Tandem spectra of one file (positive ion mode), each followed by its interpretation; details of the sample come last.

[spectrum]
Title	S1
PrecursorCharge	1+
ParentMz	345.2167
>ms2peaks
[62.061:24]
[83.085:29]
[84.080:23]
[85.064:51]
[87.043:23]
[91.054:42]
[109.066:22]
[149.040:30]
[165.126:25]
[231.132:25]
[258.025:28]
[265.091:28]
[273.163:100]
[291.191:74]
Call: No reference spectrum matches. Formula: undetermined. Low-mass fragments fit 109.066 C7H9O+, 91.054 C7H7+, 87.043 C4H7O2+, 84.080 C5H10N+, 83.085 C6H11+. Often a marker: 91.054 (benzyl or tropylium), 84.080 (lysine or pipecolate immonium); isomers are possible.

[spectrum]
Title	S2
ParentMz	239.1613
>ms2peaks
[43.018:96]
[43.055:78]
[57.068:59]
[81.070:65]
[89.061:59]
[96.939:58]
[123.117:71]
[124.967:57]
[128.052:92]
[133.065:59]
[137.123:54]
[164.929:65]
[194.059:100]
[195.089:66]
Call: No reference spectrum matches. Formula: undetermined. Low-mass fragments fit 89.061 C4H9O2+, 43.055 C3H7+, 43.018 C2H3O+. Often a marker: 89.061 (polyethylene glycol unit); isomers are possible.

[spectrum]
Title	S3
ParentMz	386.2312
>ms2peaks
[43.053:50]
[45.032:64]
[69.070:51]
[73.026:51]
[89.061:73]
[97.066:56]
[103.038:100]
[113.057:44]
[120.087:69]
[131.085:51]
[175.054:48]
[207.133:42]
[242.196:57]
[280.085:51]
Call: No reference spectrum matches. Formula: undetermined. Low-mass fragments fit 131.085 C10H11+, 103.038 C4H7O3+, 69.070 C5H9+, 45.032 C2H5O+, 43.053 C3H7+.

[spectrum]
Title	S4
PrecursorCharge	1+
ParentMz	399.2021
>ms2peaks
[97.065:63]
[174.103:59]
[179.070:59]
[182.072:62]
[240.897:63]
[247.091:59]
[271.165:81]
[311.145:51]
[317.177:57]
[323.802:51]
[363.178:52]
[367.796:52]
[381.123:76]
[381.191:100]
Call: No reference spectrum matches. Formula: undetermined. Precursor loses H2O to 381.191, 2 H2O to 363.178.

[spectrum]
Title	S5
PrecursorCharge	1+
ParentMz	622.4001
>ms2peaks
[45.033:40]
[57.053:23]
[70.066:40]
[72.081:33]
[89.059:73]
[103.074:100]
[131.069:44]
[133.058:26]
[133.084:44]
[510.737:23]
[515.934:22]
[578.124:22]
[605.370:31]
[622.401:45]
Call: Ion formula probably C27H60NO14+.

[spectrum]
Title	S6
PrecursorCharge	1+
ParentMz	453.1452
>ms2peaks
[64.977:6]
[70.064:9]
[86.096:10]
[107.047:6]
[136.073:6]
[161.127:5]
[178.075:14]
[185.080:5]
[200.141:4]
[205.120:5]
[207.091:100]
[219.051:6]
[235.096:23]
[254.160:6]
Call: Ion formula probably C22H22ClN6O3+.
Annotated peaks: 219.051 C9H7N4O3+ | 207.091 C14H11N2+ | 136.073 C3H10N3O3+ | 86.096 C5H12N+ | 70.064 C4H8N+

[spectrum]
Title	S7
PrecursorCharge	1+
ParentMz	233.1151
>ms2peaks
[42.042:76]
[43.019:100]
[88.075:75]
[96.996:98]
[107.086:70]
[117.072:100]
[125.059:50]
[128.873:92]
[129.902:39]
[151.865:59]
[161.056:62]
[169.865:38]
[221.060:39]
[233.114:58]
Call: Ion formula probably C12H18NaO3+. Much of the strong signal is not assigned to this ion.

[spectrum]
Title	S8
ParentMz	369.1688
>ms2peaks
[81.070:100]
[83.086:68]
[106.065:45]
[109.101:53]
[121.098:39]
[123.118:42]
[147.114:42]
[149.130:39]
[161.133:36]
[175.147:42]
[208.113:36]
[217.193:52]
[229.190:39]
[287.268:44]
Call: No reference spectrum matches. Formula: undetermined. Low-mass fragments fit 161.133 C12H17+, 123.118 C9H15+, 109.101 C8H13+, 106.065 C7H8N+, 83.086 C6H11+, 81.070 C6H9+.

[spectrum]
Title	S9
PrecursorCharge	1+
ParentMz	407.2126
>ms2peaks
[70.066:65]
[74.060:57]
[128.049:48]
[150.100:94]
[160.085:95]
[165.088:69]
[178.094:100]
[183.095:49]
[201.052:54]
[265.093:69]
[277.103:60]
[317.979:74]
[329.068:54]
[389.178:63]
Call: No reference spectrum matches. Formula: undetermined. Low-mass fragments fit 74.060 C3H8NO+, 70.066 C4H8N+. Often a marker: 70.066 (proline immonium); isomers are possible.

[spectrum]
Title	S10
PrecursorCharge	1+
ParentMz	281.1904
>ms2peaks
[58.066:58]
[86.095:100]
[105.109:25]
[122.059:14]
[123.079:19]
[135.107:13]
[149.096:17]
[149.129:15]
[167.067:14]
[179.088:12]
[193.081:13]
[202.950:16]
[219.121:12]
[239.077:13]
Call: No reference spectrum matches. Formula: undetermined. Low-mass fragments fit 86.095 C5H12N+, 58.066 C3H8N+. Often a marker: 86.095 (leucine or isoleucine immonium); isomers are possible.

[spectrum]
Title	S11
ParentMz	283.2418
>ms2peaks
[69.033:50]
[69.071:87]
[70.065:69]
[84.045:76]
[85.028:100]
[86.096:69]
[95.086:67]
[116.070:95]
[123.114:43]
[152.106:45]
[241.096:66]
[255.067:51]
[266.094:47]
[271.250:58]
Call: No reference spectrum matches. Formula: undetermined. Low-mass fragments fit 95.086 C7H11+, 70.065 C4H8N+, 69.071 C5H9+. Often a marker: 70.065 (proline immonium); isomers are possible.

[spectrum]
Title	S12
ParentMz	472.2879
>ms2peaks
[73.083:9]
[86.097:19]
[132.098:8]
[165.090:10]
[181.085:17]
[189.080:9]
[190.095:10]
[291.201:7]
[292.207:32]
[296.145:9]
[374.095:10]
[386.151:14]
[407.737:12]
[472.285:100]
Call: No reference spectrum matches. Formula: undetermined. Low-mass fragments fit 86.097 C5H12N+. Often a marker: 86.097 (leucine or isoleucine immonium); isomers are possible.

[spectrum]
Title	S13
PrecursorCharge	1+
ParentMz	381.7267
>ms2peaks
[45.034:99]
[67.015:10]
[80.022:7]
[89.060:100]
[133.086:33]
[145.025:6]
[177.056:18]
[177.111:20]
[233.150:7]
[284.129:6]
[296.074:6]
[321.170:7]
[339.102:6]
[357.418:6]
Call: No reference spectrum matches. Formula: undetermined. Low-mass fragments fit 89.060 C4H9O2+, 45.034 C2H5O+. Often a marker: 89.060 (polyethylene glycol unit); isomers are possible.

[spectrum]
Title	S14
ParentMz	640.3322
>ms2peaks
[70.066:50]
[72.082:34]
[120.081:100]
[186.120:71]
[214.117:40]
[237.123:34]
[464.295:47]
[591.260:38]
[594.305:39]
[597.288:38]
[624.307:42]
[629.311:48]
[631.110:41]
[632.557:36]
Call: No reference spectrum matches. Formula: undetermined. Low-mass fragments fit 120.081 C8H10N+, 72.082 C4H10N+, 70.066 C4H8N+. Often a marker: 120.081 (phenylalanine immonium), 70.066 (proline immonium); isomers are possible.

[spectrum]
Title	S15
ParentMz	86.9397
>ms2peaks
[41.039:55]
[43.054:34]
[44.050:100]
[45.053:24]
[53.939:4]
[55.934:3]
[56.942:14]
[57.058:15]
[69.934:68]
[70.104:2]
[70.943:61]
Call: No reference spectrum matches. Formula: undetermined.

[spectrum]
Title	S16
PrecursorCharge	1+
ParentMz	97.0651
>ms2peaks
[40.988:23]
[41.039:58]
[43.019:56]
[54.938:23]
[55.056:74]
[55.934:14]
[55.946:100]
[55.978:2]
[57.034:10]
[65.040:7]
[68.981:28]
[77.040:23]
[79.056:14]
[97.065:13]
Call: Ion formula probably C6H9O+. This spectrum alone may not be enough to confirm it.

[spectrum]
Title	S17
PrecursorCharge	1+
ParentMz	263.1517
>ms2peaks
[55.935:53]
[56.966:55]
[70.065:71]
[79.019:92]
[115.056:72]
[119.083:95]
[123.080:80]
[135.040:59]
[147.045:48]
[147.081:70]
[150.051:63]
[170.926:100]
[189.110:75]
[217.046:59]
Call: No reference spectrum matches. Formula: undetermined. Low-mass fragments fit 70.065 C4H8N+. Often a marker: 70.065 (proline immonium); isomers are possible.

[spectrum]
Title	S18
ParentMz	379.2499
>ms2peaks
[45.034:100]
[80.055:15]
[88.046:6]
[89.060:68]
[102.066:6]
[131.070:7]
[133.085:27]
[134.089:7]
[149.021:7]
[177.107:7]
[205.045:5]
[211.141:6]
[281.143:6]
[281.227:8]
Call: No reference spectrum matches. Candidate ion formulas, none certain: C22H35O5+, score 0.22. Low-mass fragments fit 89.060 C4H9O2+, 45.034 C2H5O+. Often a marker: 89.060 (polyethylene glycol unit); isomers are possible.

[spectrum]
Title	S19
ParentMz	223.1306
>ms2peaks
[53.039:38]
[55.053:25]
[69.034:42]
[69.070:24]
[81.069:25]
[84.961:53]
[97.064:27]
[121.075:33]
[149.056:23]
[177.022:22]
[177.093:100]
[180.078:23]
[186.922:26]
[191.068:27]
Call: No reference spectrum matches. Formula: undetermined. Low-mass fragments fit 69.070 C5H9+, 55.053 C4H7+, 53.039 C4H5+.

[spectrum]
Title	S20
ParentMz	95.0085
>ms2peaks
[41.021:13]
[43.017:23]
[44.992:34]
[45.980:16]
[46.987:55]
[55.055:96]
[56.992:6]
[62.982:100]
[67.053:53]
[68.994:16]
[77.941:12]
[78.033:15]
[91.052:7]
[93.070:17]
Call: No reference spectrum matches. Formula: undetermined. Precursor loses CH4O to 62.982. Low-mass fragments fit 43.017 C2H3O+.

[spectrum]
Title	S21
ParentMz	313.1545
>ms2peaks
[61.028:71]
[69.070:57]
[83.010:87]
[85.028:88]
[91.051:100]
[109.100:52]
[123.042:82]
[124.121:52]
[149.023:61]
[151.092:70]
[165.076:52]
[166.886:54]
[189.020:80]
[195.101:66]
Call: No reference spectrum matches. Formula: undetermined. Low-mass fragments fit 69.070 C5H9+, 61.028 C2H5O2+.

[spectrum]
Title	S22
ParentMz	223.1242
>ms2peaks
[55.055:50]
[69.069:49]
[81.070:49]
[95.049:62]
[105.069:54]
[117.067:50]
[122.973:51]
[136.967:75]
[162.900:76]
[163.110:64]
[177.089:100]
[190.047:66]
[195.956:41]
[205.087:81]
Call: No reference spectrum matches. Formula: undetermined. Low-mass fragments fit 105.069 C8H9+, 81.070 C6H9+, 69.069 C5H9+, 55.055 C4H7+.

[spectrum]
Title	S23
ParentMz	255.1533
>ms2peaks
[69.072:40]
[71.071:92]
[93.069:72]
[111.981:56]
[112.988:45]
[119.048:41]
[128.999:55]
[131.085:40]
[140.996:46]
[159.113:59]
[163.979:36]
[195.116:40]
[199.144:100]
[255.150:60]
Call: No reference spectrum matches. Formula: undetermined.

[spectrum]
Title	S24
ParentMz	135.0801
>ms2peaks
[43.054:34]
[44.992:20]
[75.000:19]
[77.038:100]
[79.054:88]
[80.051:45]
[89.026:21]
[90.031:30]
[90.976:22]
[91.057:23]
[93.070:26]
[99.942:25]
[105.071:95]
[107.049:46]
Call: Ion C9H11O+, likely [M+H]+ of C9H10O; structure open.

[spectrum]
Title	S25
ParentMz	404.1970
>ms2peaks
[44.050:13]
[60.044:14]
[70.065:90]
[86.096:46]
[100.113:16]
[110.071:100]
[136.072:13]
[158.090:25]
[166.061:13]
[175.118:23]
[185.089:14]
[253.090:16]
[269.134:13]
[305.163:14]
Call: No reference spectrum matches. Formula: undetermined. Low-mass fragments fit 100.113 C6H14N+, 86.096 C5H12N+, 70.065 C4H8N+, 60.044 C2H6NO+, 44.050 C2H6N+. Often a marker: 86.096 (leucine or isoleucine immonium), 70.065 (proline immonium); isomers are possible.

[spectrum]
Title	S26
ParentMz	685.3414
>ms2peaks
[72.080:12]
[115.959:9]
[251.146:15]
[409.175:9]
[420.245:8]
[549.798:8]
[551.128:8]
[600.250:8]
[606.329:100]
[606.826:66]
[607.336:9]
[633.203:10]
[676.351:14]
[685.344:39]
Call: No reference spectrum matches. Formula: undetermined. Low-mass fragments fit 72.080 C4H10N+.

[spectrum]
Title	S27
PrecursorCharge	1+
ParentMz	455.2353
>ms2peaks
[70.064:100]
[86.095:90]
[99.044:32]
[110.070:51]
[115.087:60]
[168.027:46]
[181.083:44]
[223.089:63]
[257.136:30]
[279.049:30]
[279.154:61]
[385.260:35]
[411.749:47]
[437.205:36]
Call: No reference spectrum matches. Formula: undetermined. Low-mass fragments fit 115.087 C5H11N2O+, 86.095 C5H12N+, 70.064 C4H8N+. Often a marker: 86.095 (leucine or isoleucine immonium), 70.064 (proline immonium); isomers are possible.

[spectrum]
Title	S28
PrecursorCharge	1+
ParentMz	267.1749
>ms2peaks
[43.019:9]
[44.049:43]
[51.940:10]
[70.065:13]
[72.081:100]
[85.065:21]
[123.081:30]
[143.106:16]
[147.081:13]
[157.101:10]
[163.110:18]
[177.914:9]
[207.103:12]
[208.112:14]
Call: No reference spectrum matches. Formula: undetermined. Low-mass fragments fit 157.101 C12H13+, 123.081 C8H11O+, 72.081 C4H10N+, 44.049 C2H6N+, 43.019 C2H3O+.

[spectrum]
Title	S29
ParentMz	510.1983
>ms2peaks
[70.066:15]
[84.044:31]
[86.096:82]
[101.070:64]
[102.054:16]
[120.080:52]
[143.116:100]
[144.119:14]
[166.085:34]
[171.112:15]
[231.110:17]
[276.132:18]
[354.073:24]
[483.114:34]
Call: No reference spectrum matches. Formula: undetermined. Low-mass fragments fit 102.054 C4H8NO2+, 101.070 C4H9N2O+, 86.096 C5H12N+, 70.066 C4H8N+. Often a marker: 86.096 (leucine or isoleucine immonium), 70.066 (proline immonium); isomers are possible.

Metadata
Source: Homo sapiens
Mass spectrometer: 6545 Q-TOF LC/MS
Data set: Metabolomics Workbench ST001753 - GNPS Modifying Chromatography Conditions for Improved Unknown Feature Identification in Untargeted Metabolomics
